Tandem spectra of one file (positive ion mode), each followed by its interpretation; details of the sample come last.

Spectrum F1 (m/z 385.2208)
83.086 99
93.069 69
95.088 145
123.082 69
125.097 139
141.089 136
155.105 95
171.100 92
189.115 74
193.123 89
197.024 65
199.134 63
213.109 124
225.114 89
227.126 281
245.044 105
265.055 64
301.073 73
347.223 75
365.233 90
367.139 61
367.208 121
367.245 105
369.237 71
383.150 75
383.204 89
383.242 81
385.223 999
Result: Best ion formula, uncertain: C20H33O7+. A better scan would help confirm this. RT = 4.2 min

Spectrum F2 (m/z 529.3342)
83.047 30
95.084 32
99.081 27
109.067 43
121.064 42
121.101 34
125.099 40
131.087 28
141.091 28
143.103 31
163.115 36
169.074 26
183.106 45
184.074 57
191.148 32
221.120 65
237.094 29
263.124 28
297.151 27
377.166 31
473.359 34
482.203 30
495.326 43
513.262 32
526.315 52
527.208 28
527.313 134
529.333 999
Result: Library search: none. No formula scored well. Small ions: 141.091 C8H13O2+, 121.101 C9H13+. RT = 4.2 min

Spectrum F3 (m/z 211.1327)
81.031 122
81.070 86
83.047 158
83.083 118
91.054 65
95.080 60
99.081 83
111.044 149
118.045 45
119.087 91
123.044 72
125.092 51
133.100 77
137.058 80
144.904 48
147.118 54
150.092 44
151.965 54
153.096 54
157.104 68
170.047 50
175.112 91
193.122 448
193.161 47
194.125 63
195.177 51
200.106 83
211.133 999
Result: The ion is C12H19O3+. RT = 4.3 min

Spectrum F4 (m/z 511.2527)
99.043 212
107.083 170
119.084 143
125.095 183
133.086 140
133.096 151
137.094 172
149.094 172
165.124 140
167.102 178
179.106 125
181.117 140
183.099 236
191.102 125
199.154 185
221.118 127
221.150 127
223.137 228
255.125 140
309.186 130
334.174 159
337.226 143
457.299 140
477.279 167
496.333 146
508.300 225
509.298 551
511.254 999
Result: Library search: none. No formula scored well. Small ions: 133.096 C5H13N2O2+, 119.084 C9H11+. RT = 4.3 min

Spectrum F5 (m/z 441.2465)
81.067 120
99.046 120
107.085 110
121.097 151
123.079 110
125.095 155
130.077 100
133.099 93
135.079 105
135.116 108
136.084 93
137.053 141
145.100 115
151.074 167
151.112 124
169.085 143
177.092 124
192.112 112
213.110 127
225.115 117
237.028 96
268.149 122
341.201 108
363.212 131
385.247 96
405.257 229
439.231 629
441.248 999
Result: Best ion formula, uncertain: C22H34N4NaO4+. Another ion of the same compound would help confirm this. (p = 0.78). RT = 4.3 min.
Peak formulas, by exact mass: 441.248 = C22H34N4NaO4+ (precursor); 363.212 = C17H30N3NaO4+•; 225.115 = C15H15NO+•; 213.110 = C10H14N4Na+; 192.112 = C10H14N3O+; 169.085 = C9H13O3+; 151.112 = C10H15O+; 151.074 = C9H11O2+; 136.084 = C5H11N3Na+; 135.116 = C10H15+; 130.077 = C10H10+•; 125.095 = C8H13O+; 123.079 = C8H11O+; 121.097 = C4H13N2O2+; 107.085 = C8H11+

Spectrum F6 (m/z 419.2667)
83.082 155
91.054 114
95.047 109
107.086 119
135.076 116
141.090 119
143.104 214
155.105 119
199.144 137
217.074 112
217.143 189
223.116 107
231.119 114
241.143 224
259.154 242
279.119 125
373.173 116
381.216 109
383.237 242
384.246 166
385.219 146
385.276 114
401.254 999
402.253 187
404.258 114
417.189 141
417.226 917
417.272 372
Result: Best ion formula, uncertain: C22H35N4O4+. A better scan would help confirm this. RT = 4.3 min

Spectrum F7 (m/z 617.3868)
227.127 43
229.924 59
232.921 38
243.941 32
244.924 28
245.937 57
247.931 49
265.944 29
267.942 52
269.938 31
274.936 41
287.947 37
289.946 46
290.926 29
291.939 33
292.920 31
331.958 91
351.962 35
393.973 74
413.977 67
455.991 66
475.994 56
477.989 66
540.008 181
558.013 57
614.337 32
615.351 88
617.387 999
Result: Best ion formula, uncertain: C30H58NaO11+. A better scan would help confirm this. RT = 4.3 min

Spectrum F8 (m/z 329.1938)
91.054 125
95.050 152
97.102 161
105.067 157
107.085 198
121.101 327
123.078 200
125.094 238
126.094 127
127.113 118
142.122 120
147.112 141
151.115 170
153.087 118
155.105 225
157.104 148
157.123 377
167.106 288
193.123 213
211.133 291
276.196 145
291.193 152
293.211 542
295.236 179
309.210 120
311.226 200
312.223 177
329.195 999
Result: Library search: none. No formula scored well. Small ions: 147.112 C6H15N2O2+, 121.101 C9H13+, 107.085 C8H11+, 97.102 C7H13+, 91.054 C7H7+. RT = 4.3 min
